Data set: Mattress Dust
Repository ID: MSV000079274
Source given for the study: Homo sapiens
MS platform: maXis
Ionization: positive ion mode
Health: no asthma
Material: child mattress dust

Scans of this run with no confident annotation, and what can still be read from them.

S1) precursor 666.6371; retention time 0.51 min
strong (>30%): 311.2935 [C20H39O2+]
medium (5-30%): 312.2971 666.6364 [precursor]
Interpretation: Best ion formula, uncertain: C42H84NO4+. Confidence 0.64.
Structure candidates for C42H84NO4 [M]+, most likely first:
- 30% dimethylbis[2-(octadecanoyloxy)ethyl]azanium, CCCCCCCCCCCCCCCCCC(=O)OCC[N+](C)(C)CCOC(=O)CCCCCCCCCCCCCCCCC
- 70% none of these

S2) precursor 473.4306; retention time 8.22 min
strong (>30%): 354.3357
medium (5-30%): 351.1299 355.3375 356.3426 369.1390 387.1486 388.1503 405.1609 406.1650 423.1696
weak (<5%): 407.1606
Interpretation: Ranked ion formulas (unconfirmed): C27H57N2O4+ 0.13. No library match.

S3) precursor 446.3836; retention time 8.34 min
strong (>30%): 283.2629 [C18H35O2+] 446.3837 [precursor]
medium (5-30%): 102.0922 [C5H12NO+] 284.2656 384.3423 402.3557 [C23H48NO4+ (C2H4O lost)]
weak (<5%): 120.1026 [C5H14NO2+]
Interpretation: Best ion formula, uncertain: C25H52NO5+. Another ion of the same compound would help confirm this. Confidence 0.59.

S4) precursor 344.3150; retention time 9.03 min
strong (>30%): 106.0862 [C4H12NO2+] 283.2611 [C18H35O2+ (C2H7NO lost)]
medium (5-30%): 107.0896 284.2653 326.3054 [C20H40NO2+ (H2O lost)] 327.3074 342.2688 344.3168 [precursor]
Interpretation: Likely N,N-bis(2-hydroxyethyl)hexadecanamide, CCCCCCCCCCCCCCCC(=O)N(CCO)CCO or a close isomer (C20H41NO3, [M+H]+). Class: Fatty Acyls. Confidence 0.75.
Structure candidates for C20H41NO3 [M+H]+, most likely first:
- 75% N,N-bis(2-hydroxyethyl)hexadecanamide, CCCCCCCCCCCCCCCC(=O)N(CCO)CCO
- 25% none of these

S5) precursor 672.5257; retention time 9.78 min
strong (>30%): 133.0860 [C6H13O3+] 177.1117 [C8H17O4+]
medium (5-30%): 111.1175 [C8H15+] 117.0925 [C6H13O2+] 134.0900 155.1776 [C11H23+] 178.1154 197.2246 [C14H29+] 221.1375 [C10H21O5+] 241.2519 [C16H33O+] 265.1644 [C12H25O6+] 285.2771 [C18H37O2+] 329.3045 [C20H41O3+] 353.2184 [C16H33O8+] 459.2821 [C20H43O11+] 655.4996 [C34H71O11+ (NH3 lost)] 656.4995 [C33H70NO11+ (CH4 lost)] 672.5240 [precursor]
Interpretation: Tentatively CCCCCCCCCCCCCCOCCOCCOCCOCCOCCOCCOCCOCCOCCOCCO or a related isomer (C34H70O11, [M+NH4]+). Class: Organooxygen compounds. Confidence 0.51.
Structure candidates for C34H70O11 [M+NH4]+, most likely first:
- 51% CCCCCCCCCCCCCCOCCOCCOCCOCCOCCOCCOCCOCCOCCOCCO
- 49% none of these

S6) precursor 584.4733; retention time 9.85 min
strong (>30%): 133.0864 [C6H13O3+] 177.1115 [C8H17O4+] 567.4467 [C30H63O9+ (NH3 lost)]
medium (5-30%): 117.0919 [C6H13O2+] 134.0900 141.1609 175.0936 178.1161 197.2257 [C14H29+] 221.1368 [C10H21O5+] 241.2501 [C16H33O+] 282.2752 283.1775 285.2768 [C18H37O2+] 329.3019 371.2258 [C16H35O9+] 515.2653 568.4518
Interpretation: Tentatively CCCCCCCCCCCCCCOCCOCCOCCOCCOCCOCCOCCOCCO or a related isomer (C30H62O9, [M+NH4]+). Class: Organooxygen compounds. Confidence 0.52.
Structure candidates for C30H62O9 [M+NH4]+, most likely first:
- 52% CCCCCCCCCCCCCCOCCOCCOCCOCCOCCOCCOCCOCCO
- 48% none of these

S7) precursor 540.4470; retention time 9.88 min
strong (>30%): 133.0864 177.1124 457.3489 458.3525
medium (5-30%): 127.1453 134.0887 195.1223 [C8H19O5+] 197.2245 [C14H29+] 221.1362 239.1478 [C10H23O6+] 283.1737 [C12H27O7+] 285.2768 [C18H37O2+] 327.2004 [C14H31O8+] 328.2053 329.3034 459.3546 523.4186 [C28H59O8+ (NH3 lost)] 524.4189 [C27H58NO8+ (CH4 lost)]
Interpretation: C28H62NO8+; most likely C28H58O8 as [M+NH4]+. No structure assigned. Class: Organooxygen compounds. Confidence 0.99.
Structure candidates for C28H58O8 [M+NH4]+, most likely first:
- 49% CCCCCCCCCCCCCCOCCOCCOCCOCCOCCOCCOCCO
- 51% none of these

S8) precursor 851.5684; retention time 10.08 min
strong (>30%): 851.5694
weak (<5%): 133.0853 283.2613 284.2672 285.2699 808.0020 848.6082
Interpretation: Best ion formula, uncertain: C42H84NaO15+.
